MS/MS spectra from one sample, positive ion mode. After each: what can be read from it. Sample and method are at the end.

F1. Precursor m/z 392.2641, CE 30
major, 25-100% at m/z 88.1121 [C5H14N+] / 97.0643 [C6H9O+] / 101.0595 [C5H9O2+] / 113.0594 [C6H9O2+] / 149.0235 [C8H5O3+].
Call: Tentative composition C19H38NO7+. Another ion of the same compound would help confirm this. The spectrum may be mixed. It comes off at 175 s.

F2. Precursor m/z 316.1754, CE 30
major, 25-100% at m/z 64.9989 / 102.0910 [C5H12NO+] / 107.8518 / 111.0441 [C6H7O2+].
Call: Tentative composition C15H26NO6+. This scan alone may not settle the call. The spectrum may be mixed. It comes off at 175 s.

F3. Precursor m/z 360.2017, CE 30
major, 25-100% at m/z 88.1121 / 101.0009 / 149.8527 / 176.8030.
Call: Tentative composition C17H30NO7+. This scan alone may not settle the call. The spectrum may be mixed. It comes off at 175 s.

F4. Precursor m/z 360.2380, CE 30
major, 25-100% at m/z 88.1120 [C5H14N+] / 119.0850 [C9H11+] / 123.0802 [C8H11O+] / 125.0592 [C7H9O2+] / 127.1431 / 219.8979.
Call: Tentative composition C18H34NO6+. This scan alone may not settle the call. The spectrum may be mixed. It comes off at 173 s.

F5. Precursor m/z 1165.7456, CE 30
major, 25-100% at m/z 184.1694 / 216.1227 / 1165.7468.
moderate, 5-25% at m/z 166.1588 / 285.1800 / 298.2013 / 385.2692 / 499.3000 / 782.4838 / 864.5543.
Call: Small ions: 166.1588 C11H20N+. Formula: undetermined. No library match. It comes off at 175 s.

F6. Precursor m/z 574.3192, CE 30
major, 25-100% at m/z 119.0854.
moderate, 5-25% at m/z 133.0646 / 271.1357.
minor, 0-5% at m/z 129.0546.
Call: Tentative formulas, best first: C32H48NO6S+ 0.77. If C32H48NO6S+: fragment formulas: 271.1357 C14H23O3S+, 133.0646 C9H9O+, 119.0854 C9H11+. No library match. It comes off at 171 s.

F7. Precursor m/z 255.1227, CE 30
major, 25-100% at m/z 76.0864 / 99.0444 [C5H7O2+] / 109.1006 [C8H13+] / 111.0432 [C6H7O2+] / 123.0799 [C8H11O+] / 195.1392 / 230.2041.
Call: The ion is C13H19O5+. This scan alone may not settle the call. The spectrum may be mixed. It comes off at 174 s.

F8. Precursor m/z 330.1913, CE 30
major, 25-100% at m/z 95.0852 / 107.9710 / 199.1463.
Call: Tentative composition C16H28NO6+. This scan alone may not settle the call. The spectrum may be mixed. It comes off at 174 s.

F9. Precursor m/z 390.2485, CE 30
major, 25-100% at m/z 81.0700 [C6H9+] / 86.9231 / 88.1120 [C5H14N+] / 97.0648 [C6H9O+] / 101.0599 [C5H9O2+] / 116.1109 / 149.0229 [C8H5O3+] / 169.0865 [C9H13O3+] / 197.8706.
Call: Tentative composition C19H36NO7+. This scan alone may not settle the call. It comes off at 173 s.

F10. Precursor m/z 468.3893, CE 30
major, 25-100% at m/z 57.0698 [C4H9+] / 71.0853 [C5H11+] / 85.1009 [C6H13+] / 88.1117 / 89.0597 / 111.9831 / 133.0862 / 177.1122 / 206.1555.
Call: Tentative composition C24H54NO7+. It comes off at 175 s.

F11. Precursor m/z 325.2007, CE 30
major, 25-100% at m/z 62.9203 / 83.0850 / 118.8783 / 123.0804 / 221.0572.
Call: The ion is C18H29O5+. This scan alone may not settle the call. The spectrum may be mixed. It comes off at 172 s.

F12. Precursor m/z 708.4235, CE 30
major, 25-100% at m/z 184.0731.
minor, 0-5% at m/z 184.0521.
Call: Tentative formulas, best first: C39H63ClNO8+ 0.11. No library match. It comes off at 172 s.

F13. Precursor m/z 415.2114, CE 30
major, 25-100% at m/z 119.0852 [C9H11+].
moderate, 5-25% at m/z 58.9701 / 59.0602 / 194.2261 / 208.2429.
Call: The ion is C24H31O6+. This scan alone may not settle the call. The spectrum may be mixed. It comes off at 172 s.
Structure candidates, most likely first: Schizandrin, COc1cc2c(c(OC)c1OC)-c1c(cc(OC)c(OC)c1OC)CC(C)(O)C(C)C2 as [M+H-H2O]+: 21%; Dimethyldibenzylidene sorbitol, Cc1ccc(C2OC3COC(c4ccc(C)c(C)c4)OC3C(C(O)CO)O2)cc1C as [M+H]+: 5%; CCc1ccc(C2OC3COC(c4ccc(CC)cc4)OC3C(C(O)CO)O2)cc1 as [M+H]+: 3%; other: 71%

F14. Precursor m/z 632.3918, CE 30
major, 25-100% at m/z 184.0732 [C5H15NO4P+].
minor, 0-5% at m/z 181.7950 / 339.2841.
Call: Probably PS 26:1, C32H60NO10P, as [M+H-H2O]+. It comes off at 172 s.

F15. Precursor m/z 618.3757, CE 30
major, 25-100% at m/z 184.0731 [C5H15NO4P+].
minor, 0-5% at m/z 86.0964 / 87.1033.
Call: Tentative composition C31H57NO9P+. Another ion of the same compound would help confirm this. It comes off at 172 s.

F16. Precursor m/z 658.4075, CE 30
major, 25-100% at m/z 184.0732 [C5H15NO4P+].
moderate, 5-25% at m/z 89.0594 / 102.1277 [C6H16N+] / 133.0854.
minor, 0-5% at m/z 86.0965 / 177.1122 / 184.0521 / 658.4025 [precursor].
Call: Tentatively the lipid PS O-28:4 (C34H60NO9P, [M+H]+). The spectrum may be mixed. It comes off at 174 s.

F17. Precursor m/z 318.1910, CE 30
major, 25-100% at m/z 58.9285 / 83.0859 [C6H11+] / 97.0645 [C6H9O+] / 99.0440 [C5H7O2+] / 101.0596 [C5H9O2+] / 113.0596 [C6H9O2+] / 115.0753 [C6H11O2+] / 123.0810 [C8H11O+] / 137.0956 [C9H13O+] / 157.0865 [C8H13O3+].
Call: Tentative composition C15H28NO6+. It comes off at 173 s.

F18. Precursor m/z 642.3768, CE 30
major, 25-100% at m/z 184.0732 [C5H15NO4P+].
minor, 0-5% at m/z 95.9987 / 101.0360 / 628.7557.
Call: Tentative composition C33H57NO9P+. This scan alone may not settle the call. It comes off at 171 s.

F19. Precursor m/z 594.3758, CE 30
major, 25-100% at m/z 184.0730 [C5H15NO4P+].
minor, 0-5% at m/z 104.1067 [C5H14NO+] / 185.0770 / 507.5557.
Call: Tentatively the lipid PC 21:1;O (C29H56NO9P, [M+H]+). It comes off at 173 s.

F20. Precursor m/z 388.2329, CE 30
major, 25-100% at m/z 88.1120 [C5H14N+] / 203.1411 / 375.9783.
moderate, 5-25% at m/z 184.9346.
Call: Tentative composition C19H34NO7+. Another ion of the same compound would help confirm this. The spectrum may be mixed. It comes off at 170 s.

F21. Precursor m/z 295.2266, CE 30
major, 25-100% at m/z 95.0859 [C7H11+] / 123.0810 [C8H11O+] / 209.8590.
Call: Tentative composition C18H31O3+. The spectrum may be mixed. It comes off at 171 s.

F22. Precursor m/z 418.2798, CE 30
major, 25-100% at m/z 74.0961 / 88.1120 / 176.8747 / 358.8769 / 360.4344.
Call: Tentative composition C21H40NO7+. This scan alone may not settle the call. Some main peaks are unassigned, so the spectrum may be mixed. The spectrum may be mixed. It comes off at 170 s.

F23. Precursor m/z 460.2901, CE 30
major, 25-100% at m/z 67.0532 [C5H7+] / 88.1117 / 119.0858 [C9H11+] / 135.0800 [C9H11O+].
moderate, 5-25% at m/z 59.0604 / 110.0898 / 380.9702.
Call: Tentative composition C23H42NO8+. The call may need more than this one scan. The spectrum may be mixed. It comes off at 174 s.

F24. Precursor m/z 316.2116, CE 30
major, 25-100% at m/z 55.0476 / 102.0909 [C5H12NO+] / 111.0442 [C6H7O2+] / 123.1166 [C9H15+] / 148.0151 / 216.1226 [C10H18NO4+] / 316.2115 [precursor].
Call: Tentatively COC(=O)CCC(=O)OCCN1C(C)(C)CC(O)CC1(C)C (C16H29NO5, [M+H]+). It comes off at 172 s.
Structure candidates for C16H29NO5 [M+H]+, most likely first: COC(=O)CCC(=O)OCCN1C(C)(C)CC(O)CC1(C)C: 60%; other: 40%

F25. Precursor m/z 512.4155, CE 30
major, 25-100% at m/z 61.8932 / 85.1006 [C6H13+] / 89.0597 [C4H9O2+] / 96.9945 / 102.0549 / 133.0862 [C6H13O3+].
Call: Tentative composition C26H58NO8+. It comes off at 172 s.

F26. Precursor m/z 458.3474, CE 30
major, 25-100% at m/z 88.1118 [C5H14N+] / 89.0596 / 190.9820 / 403.8438.
Call: Tentative composition C25H48NO6+. The spectrum may be mixed. It comes off at 172 s.

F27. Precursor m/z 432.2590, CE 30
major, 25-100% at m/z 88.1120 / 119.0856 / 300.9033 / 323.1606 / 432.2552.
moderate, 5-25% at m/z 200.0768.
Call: Small ions: 119.0856 C9H11+, 88.1120 C5H14N+. Formula: undetermined. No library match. The spectrum may be mixed. It comes off at 170 s.

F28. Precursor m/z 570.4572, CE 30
major, 25-100% at m/z 89.0598 [C4H9O2+] / 123.1166 [C9H15+] / 133.0856 [C6H13O3+] / 216.1233 [C10H18NO4+] / 360.1654.
moderate, 5-25% at m/z 93.9384 / 133.0752 / 159.0657 [C7H11O4+] / 177.1124 [C8H17O4+] / 371.2297.
Call: The ion is C29H64NO9+. This scan alone may not settle the call. It comes off at 171 s.

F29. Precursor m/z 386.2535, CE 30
major, 25-100% at m/z 88.1120 [C5H14N+] / 102.1280 [C6H16N+] / 259.2783.
Call: Tentative composition C20H36NO6+. This scan alone may not settle the call. The spectrum may be mixed. It comes off at 172 s.

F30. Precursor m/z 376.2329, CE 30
major, 25-100% at m/z 68.0899 / 84.0809 [C5H10N+] / 88.1118 [C5H14N+] / 97.0649 [C6H9O+] / 99.0439 [C5H7O2+] / 102.0915 [C5H12NO+] / 113.0599 [C6H9O2+] / 123.1166 [C9H15+] / 123.9440 / 197.0931.
Call: Tentative composition C18H34NO7+. This scan alone may not settle the call. It comes off at 175 s.

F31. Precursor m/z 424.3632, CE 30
major, 25-100% at m/z 57.0699 [C4H9+] / 71.0855 [C5H11+] / 84.0891 / 85.1010 [C6H13+] / 89.0593 / 97.0556 / 104.9391 / 133.0858 / 195.1014.
Call: Likely Laureth-5, CCCCCCCCCCCCOCCOCCOCCOCCOCCO or a close isomer (C22H46O6, [M+NH4]+). The spectrum may be mixed. It comes off at 173 s.
Structure candidates for C22H46O6 [M+NH4]+, most likely first: Laureth-5, CCCCCCCCCCCCOCCOCCOCCOCCOCCO: 70%; other: 30%

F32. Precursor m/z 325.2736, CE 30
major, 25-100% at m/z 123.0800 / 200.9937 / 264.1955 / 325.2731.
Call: Tentative composition C20H37O3+. May be an in-source fragment. The spectrum may be mixed. It comes off at 174 s.

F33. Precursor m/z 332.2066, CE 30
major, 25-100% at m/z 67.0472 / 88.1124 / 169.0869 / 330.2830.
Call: Tentative composition C16H30NO6+. This scan alone may not settle the call. It comes off at 172 s.

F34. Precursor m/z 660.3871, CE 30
major, 25-100% at m/z 184.0732 [C5H15NO4P+].
minor, 0-5% at m/z 86.0966 [C5H12N+].
Call: Tentative composition C33H59NO10P+. It comes off at 172 s.

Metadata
MS platform: Thermo Orbitrap ID-X Tribrid
Study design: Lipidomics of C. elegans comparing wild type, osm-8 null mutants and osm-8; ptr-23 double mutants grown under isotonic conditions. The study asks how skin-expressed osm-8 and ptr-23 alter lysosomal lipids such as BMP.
Run type: pooled QC
Method: positive mode lipidomics, C18
Run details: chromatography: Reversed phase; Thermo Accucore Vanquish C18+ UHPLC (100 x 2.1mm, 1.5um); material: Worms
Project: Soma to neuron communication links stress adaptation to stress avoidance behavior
